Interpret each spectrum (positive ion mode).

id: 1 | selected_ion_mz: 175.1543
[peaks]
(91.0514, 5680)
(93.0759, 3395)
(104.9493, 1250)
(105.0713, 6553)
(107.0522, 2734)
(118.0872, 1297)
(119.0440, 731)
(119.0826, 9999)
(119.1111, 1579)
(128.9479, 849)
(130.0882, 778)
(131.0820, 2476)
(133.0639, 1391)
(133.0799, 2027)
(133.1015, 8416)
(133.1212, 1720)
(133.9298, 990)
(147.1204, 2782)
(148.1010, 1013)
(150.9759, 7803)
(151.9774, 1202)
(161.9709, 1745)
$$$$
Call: Fragments with one fitting formula: 133.1212 C7H17O2+. Observed at 19.9 min.

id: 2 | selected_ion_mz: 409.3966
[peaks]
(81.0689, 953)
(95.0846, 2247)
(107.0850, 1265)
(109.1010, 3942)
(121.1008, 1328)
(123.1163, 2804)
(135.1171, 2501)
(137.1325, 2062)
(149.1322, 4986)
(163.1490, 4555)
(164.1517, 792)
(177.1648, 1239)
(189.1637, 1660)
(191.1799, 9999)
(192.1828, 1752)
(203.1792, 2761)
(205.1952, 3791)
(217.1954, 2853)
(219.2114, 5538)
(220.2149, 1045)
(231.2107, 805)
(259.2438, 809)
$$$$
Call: Fragments with one fitting formula: 163.1490 C12H19+, 135.1171 C10H15+. Observed at 19.9 min.

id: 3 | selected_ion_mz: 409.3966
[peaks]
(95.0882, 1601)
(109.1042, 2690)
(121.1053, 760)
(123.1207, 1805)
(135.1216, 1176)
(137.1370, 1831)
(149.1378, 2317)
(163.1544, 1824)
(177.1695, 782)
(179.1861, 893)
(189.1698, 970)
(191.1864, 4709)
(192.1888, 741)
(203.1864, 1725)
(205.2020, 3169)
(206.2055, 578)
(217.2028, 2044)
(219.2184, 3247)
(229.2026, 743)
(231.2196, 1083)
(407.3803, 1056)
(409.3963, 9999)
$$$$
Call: Possibly a dimer of the ion at 205.2020. Fragments with one fitting formula: 163.1544 C6H19N4O+, 149.1378 C5H17N4O+. Observed at 20.0 min.

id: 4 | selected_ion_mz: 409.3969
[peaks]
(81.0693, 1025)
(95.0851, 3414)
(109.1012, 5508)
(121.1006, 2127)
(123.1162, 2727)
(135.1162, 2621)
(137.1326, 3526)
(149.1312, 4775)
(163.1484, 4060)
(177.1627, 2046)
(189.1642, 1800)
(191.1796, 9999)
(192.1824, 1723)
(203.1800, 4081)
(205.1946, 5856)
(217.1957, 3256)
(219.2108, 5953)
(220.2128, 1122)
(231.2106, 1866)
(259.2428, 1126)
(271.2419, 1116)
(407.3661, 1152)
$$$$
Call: Fragments with one fitting formula: 163.1484 C12H19+. Observed at 19.9 min.

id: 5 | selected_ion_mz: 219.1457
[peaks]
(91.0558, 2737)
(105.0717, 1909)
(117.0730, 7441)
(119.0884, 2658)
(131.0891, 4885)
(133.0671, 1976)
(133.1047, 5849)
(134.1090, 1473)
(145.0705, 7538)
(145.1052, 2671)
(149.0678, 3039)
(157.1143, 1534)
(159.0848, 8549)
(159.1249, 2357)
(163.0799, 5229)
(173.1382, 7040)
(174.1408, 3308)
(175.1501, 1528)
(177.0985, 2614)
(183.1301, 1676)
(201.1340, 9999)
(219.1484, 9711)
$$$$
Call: Neutral losses: H2O to 201.1340, C3H6 to 177.0985, CH2O2 to 173.1382, C2H4O2 to 159.1249. Observed at 20.0 min.

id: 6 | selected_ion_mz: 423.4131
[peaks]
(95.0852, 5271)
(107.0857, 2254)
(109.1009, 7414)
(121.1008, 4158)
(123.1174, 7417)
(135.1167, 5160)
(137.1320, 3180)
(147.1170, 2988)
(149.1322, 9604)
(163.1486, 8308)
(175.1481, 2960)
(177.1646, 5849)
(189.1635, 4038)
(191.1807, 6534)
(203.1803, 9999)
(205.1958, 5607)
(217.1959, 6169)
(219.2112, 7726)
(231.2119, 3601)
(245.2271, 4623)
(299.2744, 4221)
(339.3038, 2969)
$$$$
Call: Fragments with one fitting formula: 163.1486 C12H19+, 123.1174 C9H15+. Observed at 19.9 min.

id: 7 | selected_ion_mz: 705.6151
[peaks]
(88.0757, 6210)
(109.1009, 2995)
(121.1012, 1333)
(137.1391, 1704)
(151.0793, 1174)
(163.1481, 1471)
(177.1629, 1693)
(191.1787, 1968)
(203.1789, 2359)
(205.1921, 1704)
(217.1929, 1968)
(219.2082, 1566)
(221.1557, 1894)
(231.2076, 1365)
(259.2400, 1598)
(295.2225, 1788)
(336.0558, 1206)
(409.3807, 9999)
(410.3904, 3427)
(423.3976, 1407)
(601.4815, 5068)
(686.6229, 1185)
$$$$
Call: Fragments with one fitting formula: 88.0757 C4H10NO+. Tentative formulas, best first: C43H81N2O5+ (score 0.15, explains 88%). Observed at 19.9 min.

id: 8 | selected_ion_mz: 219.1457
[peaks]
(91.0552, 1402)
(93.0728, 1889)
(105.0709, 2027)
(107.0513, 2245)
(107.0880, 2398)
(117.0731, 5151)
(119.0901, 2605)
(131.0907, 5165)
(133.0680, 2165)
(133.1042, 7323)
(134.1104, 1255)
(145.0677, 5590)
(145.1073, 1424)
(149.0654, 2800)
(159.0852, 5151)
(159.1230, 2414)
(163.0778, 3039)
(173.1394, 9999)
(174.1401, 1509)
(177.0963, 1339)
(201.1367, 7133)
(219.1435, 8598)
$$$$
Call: Neutral losses: CH2O2 to 173.1394, C2H4O2 to 159.1230. Observed at 19.9 min.

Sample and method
Source given for the study: eudicotyledons
Instrument: Maxis II q-TOF
Preparation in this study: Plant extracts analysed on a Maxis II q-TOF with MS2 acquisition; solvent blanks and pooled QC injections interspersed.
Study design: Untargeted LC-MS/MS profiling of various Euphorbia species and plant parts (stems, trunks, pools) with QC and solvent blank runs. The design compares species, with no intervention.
Dataset: Various plant parts
